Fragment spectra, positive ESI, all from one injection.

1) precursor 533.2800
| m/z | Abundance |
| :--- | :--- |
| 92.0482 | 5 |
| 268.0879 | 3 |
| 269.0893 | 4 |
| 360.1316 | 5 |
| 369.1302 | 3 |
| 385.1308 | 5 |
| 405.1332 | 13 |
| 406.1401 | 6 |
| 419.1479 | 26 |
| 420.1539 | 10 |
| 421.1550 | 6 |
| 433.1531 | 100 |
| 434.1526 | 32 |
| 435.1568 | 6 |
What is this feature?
Tentatively 2-Anilino-3-methyl-6-(dibutylamino)fluoran, CCCCN(CCCC)c1ccc2c(c1)Oc1cc(C)c(Nc3ccccc3)cc1C21OC(=O)c2ccccc21 (C35H36N2O3, [M+H]+). Likely class: Benzopyrans. It comes off at 2.9 min.
Peaks: 92.0482: C6H6N+; 269.0893: C15H13N2O3+; 406.1401: C27H20NO3+; 433.1531: C28H21N2O3+
Chance of each structure for C35H36N2O3 [M+H]+: 2-Anilino-3-methyl-6-(dibutylamino)fluoran, CCCCN(CCCC)c1ccc2c(c1)Oc1cc(C)c(Nc3ccccc3)cc1C21OC(=O)c2ccccc21: 0.59; other: 0.41

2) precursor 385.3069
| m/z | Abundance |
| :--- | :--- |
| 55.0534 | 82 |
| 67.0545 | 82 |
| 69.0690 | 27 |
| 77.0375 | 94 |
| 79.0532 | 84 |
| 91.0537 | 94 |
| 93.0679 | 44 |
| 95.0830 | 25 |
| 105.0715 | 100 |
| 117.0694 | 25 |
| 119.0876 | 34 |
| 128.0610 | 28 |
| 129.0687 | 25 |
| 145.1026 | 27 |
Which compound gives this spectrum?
Low-mass fragments fit 69.0690 C5H9+, 67.0545 C5H7+, 55.0534 C4H7+. It comes off at 1.9 min.

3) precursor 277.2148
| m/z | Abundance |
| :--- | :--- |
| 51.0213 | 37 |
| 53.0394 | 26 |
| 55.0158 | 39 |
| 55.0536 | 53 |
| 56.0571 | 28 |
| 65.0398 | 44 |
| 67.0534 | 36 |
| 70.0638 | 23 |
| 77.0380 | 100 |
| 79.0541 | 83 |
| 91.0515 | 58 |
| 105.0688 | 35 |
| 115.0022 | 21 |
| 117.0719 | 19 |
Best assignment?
Low-mass fragments fit 79.0541 C6H7+, 70.0638 C4H8N+, 65.0398 C5H5+, 55.0536 C4H7+, 53.0394 C4H5+. It comes off at 1.9 min.

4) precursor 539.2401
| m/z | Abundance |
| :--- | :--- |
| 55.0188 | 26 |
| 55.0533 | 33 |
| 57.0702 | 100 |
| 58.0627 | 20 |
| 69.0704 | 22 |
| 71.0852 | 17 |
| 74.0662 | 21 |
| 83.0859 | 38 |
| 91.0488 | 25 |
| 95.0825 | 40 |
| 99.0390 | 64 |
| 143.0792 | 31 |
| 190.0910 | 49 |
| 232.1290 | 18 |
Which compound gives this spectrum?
Low-mass fragments fit 83.0859 C6H11+, 71.0852 C5H11+, 69.0704 C5H9+, 57.0702 C4H9+, 55.0533 C4H7+, 55.0188 C3H3O+. It comes off at 2.8 min.

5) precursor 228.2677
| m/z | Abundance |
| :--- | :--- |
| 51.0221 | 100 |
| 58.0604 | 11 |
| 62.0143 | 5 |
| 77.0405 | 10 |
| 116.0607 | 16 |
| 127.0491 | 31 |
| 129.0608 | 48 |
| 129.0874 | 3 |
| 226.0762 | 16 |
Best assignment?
Best ion formula, uncertain: C15H34N+. It comes off at 2.3 min.

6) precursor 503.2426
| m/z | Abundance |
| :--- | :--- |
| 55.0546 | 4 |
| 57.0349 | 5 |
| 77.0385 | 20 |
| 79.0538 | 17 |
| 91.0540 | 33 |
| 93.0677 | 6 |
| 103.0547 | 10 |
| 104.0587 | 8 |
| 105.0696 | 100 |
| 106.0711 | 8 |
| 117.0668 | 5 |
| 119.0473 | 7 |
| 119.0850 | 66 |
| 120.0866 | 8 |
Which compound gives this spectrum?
Tentative formulas, best first: C22H40NaO11+, score 0.08. Low-mass fragments fit 105.0696 C8H9+, 103.0547 C8H7+, 77.0385 C6H5+. It comes off at 2.8 min.

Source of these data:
Sample origin: Antarctic bacteria
MS platform: Agilent QTOF
Medium: IMA
Study: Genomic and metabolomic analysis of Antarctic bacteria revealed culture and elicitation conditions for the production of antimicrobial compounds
Keywords: Metabolome, Antarctic, Bacteria
